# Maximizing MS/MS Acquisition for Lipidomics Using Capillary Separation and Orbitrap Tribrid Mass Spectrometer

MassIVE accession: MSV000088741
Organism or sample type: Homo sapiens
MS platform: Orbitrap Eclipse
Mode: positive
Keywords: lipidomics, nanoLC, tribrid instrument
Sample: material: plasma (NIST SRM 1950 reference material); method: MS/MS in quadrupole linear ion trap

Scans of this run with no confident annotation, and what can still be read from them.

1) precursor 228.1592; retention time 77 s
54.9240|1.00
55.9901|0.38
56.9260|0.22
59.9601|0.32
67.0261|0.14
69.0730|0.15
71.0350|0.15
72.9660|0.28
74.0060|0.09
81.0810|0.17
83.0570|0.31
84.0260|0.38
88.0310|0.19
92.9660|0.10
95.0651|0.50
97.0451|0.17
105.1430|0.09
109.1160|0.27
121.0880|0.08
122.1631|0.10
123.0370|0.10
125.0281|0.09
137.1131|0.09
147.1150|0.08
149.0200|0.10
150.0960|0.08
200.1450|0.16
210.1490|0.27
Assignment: Best ion formula, uncertain: C12H22NO3+.

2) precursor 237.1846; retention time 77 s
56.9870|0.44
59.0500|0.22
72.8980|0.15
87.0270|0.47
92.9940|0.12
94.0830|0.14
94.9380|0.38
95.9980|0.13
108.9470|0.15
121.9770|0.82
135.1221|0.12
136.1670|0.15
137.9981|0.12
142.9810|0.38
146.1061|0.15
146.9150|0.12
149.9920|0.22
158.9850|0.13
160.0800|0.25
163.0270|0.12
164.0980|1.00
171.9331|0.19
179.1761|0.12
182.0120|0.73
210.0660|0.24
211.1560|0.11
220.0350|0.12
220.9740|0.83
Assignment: Best ion formula, uncertain: C15H25O2+. Much of the strong signal is not assigned to this ion.

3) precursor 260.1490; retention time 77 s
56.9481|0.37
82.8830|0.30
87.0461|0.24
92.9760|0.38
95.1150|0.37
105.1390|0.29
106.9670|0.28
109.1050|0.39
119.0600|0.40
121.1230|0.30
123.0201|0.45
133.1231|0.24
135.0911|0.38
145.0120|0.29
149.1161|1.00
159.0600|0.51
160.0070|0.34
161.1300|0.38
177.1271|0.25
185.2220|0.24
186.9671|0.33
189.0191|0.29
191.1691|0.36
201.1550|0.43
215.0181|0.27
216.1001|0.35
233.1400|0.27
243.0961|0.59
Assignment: Unknown.

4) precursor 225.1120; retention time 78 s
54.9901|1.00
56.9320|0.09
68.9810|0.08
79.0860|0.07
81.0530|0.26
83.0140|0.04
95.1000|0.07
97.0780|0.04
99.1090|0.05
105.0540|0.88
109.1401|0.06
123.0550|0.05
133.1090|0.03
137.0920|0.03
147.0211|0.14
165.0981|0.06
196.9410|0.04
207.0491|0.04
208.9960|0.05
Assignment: Composition C12H17O4+; not identified further. This scan alone may not settle the call.

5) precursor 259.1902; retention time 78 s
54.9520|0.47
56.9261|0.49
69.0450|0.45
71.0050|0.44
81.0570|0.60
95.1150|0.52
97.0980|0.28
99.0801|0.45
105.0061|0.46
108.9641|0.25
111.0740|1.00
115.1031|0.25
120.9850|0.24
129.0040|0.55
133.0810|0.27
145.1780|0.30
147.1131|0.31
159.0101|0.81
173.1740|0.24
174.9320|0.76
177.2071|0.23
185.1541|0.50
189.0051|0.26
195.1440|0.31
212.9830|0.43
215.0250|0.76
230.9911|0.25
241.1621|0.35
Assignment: Best ion formula, uncertain: C14H27O4+. Much of the strong signal is not assigned to this ion.

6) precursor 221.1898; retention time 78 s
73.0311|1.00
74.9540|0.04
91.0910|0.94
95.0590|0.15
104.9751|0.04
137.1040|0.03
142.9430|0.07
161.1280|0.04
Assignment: Reads as siloxane background ion. This scan alone may not settle the call.

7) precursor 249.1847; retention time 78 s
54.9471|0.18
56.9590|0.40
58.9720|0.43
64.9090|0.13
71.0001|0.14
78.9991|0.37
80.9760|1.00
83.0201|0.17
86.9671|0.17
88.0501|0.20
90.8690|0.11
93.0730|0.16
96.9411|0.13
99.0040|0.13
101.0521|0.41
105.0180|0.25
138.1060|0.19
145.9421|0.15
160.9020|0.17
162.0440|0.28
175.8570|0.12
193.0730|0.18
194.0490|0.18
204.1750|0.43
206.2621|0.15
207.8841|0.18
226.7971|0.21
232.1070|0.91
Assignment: Not annotated.

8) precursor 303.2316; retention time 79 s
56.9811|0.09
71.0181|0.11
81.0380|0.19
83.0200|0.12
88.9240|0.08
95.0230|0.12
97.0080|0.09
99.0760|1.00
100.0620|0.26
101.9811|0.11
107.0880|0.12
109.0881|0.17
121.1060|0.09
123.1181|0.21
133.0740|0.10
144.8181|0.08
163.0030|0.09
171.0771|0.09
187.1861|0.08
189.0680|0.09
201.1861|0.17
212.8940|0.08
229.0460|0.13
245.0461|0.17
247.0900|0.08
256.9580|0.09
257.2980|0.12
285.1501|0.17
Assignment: Best ion formula, uncertain: C20H31O2+. Much of the strong signal is not assigned to this ion.

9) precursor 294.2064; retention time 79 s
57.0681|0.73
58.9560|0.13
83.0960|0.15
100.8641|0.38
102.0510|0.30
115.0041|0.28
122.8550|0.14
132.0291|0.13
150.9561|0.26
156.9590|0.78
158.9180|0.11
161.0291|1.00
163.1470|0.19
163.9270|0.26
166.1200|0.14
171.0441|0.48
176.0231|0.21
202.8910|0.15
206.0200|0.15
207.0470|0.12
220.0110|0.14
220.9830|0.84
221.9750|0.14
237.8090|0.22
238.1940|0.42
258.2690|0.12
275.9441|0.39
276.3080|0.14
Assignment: Best ion formula, uncertain: C17H28NO3+. Much of the strong signal is not assigned to this ion.

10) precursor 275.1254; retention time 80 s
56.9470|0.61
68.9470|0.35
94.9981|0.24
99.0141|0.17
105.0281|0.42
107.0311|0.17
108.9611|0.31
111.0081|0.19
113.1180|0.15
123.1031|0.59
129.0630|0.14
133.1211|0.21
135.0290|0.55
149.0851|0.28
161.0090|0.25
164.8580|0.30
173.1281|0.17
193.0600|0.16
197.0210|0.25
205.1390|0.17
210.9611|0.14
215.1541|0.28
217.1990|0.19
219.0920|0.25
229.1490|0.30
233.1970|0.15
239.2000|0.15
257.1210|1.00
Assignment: Unknown.

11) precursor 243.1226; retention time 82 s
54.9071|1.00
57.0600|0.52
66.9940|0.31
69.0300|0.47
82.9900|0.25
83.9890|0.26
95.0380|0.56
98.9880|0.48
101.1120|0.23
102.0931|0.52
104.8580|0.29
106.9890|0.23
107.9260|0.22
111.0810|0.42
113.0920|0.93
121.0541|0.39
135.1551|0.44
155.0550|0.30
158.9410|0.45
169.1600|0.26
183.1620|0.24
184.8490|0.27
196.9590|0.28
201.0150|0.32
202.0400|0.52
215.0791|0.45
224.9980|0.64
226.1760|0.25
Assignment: Best ion formula, uncertain: C12H19O5+. This ion alone may not settle the call. Much of the strong signal is not assigned to this ion.

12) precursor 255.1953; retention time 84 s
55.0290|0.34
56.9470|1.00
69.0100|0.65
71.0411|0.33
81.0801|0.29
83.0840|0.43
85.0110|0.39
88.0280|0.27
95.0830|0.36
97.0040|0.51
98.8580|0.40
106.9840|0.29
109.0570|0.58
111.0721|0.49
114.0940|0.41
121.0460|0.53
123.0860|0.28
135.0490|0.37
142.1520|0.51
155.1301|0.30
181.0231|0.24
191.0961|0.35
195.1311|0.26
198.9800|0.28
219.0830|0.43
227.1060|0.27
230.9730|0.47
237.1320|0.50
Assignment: Best ion formula, uncertain: C15H27O3+. Much of the strong signal is not assigned to this ion.

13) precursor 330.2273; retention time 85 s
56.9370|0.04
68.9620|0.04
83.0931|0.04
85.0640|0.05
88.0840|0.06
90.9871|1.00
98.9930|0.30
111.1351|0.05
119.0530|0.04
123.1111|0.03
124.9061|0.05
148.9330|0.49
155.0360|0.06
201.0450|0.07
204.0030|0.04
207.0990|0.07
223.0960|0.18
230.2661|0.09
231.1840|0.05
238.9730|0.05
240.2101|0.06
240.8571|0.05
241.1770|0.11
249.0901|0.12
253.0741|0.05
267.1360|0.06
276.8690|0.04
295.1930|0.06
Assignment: Best ion formula, uncertain: C17H32NO5+. Much of the strong signal is not assigned to this ion.

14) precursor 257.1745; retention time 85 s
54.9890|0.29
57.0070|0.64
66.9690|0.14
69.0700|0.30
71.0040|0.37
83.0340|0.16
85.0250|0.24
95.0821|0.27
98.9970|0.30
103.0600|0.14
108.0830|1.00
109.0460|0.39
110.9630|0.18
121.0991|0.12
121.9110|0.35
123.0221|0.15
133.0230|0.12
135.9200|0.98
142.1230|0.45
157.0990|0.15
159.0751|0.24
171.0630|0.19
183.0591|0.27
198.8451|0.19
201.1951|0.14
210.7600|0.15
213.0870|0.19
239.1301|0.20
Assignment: Unknown.

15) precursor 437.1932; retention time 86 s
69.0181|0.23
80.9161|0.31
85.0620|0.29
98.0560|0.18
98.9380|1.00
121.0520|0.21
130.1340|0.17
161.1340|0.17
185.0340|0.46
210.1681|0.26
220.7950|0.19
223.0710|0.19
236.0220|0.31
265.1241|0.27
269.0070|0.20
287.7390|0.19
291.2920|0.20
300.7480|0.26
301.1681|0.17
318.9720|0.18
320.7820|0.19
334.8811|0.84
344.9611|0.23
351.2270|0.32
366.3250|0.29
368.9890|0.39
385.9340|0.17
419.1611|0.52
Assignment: Best ion formula, uncertain: C24H30NaO6+. This ion alone may not settle the call.

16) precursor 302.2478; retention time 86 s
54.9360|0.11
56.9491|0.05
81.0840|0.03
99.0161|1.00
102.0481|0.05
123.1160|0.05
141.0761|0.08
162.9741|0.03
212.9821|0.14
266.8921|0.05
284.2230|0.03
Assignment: Best ion formula, uncertain: C20H32NO+. Much of the strong signal is not assigned to this ion.

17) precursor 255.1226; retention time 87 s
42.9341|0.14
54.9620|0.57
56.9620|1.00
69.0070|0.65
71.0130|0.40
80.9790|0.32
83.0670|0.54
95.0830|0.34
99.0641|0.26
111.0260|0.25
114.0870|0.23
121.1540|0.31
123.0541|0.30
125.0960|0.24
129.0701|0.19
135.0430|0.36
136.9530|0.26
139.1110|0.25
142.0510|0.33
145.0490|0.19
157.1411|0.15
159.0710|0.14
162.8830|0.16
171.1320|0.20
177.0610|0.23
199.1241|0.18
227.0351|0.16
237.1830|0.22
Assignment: Unknown.

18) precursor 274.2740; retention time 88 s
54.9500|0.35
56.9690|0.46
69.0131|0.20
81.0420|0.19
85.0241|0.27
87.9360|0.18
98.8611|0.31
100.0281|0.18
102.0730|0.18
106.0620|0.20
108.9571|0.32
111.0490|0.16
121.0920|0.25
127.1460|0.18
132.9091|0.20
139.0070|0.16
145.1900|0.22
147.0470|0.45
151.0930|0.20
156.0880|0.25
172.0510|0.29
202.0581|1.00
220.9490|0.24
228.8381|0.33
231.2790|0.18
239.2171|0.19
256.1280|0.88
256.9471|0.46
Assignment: Best ion formula, uncertain: C16H36NO2+.

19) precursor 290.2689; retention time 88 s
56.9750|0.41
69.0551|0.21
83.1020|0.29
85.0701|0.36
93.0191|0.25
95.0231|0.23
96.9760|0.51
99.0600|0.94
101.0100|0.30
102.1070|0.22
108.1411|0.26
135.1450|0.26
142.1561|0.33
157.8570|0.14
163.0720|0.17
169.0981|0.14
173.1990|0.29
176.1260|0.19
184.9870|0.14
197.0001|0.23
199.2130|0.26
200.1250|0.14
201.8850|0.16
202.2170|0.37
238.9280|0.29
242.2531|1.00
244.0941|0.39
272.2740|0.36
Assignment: Best ion formula, uncertain: C16H36NO3+. Much of the strong signal is not assigned to this ion.
